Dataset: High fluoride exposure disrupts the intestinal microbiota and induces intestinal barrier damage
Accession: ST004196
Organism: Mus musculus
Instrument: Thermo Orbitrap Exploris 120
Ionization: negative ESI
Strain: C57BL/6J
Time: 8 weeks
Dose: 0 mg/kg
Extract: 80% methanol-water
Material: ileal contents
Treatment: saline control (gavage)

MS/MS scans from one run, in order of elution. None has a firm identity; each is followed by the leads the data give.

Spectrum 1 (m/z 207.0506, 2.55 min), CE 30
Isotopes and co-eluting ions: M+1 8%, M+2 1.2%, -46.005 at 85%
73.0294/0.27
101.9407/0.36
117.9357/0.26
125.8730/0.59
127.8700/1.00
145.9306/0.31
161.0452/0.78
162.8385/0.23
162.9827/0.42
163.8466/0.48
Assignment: Ion formula C7H11O7-; adduct and structure open. Some main peaks are unassigned, so the spectrum may be mixed.

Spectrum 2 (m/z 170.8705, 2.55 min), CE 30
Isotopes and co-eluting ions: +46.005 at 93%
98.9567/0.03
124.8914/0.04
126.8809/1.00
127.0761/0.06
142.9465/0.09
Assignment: Likely inorganic or metal-containing ion.

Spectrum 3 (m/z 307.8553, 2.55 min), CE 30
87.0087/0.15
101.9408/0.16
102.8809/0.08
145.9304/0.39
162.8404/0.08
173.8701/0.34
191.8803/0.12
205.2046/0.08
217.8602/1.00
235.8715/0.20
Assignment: Likely inorganic or metal-containing ion.

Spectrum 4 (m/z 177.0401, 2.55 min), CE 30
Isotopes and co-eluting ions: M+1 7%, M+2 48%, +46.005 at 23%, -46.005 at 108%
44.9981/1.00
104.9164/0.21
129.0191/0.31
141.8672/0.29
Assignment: Best ion formula, uncertain: C6H9O6-.
Fragment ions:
  44.9981 CHO2- (loss of C5H8O4)
  129.0191 C5H5O4- (loss of CH4O2)

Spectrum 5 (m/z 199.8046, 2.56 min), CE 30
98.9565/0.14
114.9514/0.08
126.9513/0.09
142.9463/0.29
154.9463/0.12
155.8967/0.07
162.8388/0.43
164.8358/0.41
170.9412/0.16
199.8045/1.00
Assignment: Likely inorganic or metal-containing ion.

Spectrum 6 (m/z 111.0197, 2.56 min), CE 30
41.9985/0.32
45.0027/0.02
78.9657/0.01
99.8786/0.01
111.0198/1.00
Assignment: Ion C4H3N2O2-, likely [M-H]- of C4H4N2O2; structure open.
Possible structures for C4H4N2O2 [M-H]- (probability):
  Uracil, O=c1cc[nH]c(=O)[nH]1, p=0.36
  something else, p=0.64
Fragment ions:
  41.9985 CNO- (loss of C3H3NO)
  111.0198 C4H3N2O2- precursor

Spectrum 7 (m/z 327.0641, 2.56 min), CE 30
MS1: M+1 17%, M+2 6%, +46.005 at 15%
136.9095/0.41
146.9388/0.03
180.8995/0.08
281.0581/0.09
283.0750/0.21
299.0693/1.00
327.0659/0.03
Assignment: Losses from the precursor: CO to 299.0693, CO2 to 283.0750.

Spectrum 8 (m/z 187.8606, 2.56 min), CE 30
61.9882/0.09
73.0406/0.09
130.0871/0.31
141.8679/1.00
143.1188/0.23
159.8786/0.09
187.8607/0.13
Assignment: Likely inorganic or metal-containing ion. The spectrum may be mixed.

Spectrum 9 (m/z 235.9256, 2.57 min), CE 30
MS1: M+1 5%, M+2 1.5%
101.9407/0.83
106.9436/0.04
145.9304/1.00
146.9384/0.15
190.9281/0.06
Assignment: Likely inorganic or metal-containing ion.

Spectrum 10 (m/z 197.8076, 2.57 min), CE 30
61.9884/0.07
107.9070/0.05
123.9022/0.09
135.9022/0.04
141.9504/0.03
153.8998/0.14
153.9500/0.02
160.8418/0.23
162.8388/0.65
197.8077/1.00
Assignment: Likely inorganic or metal-containing ion. A better scan would help confirm this.

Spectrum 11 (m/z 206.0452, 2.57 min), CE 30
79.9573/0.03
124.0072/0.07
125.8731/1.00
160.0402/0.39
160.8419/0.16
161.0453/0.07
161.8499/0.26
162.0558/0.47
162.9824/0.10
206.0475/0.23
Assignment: Losses from the precursor: CO2 to 162.0558, CH2O2 to 160.0402. The spectrum may be mixed.

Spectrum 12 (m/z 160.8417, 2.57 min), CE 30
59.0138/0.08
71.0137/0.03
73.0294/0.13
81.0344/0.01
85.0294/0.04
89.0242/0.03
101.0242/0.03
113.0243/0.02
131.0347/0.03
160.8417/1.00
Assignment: Unknown.

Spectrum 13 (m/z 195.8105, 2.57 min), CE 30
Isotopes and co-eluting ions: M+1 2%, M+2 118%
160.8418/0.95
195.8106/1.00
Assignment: Likely inorganic or metal-containing ion. A better scan would help confirm this.

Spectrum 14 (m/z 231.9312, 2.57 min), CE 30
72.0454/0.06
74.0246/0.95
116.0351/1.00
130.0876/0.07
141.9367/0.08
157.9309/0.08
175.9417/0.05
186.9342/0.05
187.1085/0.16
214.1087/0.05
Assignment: Likely inorganic or metal-containing ion. A better scan would help confirm this. The spectrum may be mixed.

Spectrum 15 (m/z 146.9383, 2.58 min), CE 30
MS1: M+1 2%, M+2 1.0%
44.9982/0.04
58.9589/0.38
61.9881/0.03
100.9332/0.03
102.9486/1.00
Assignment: Likely iron adduct ion: FeC2H3O4-.
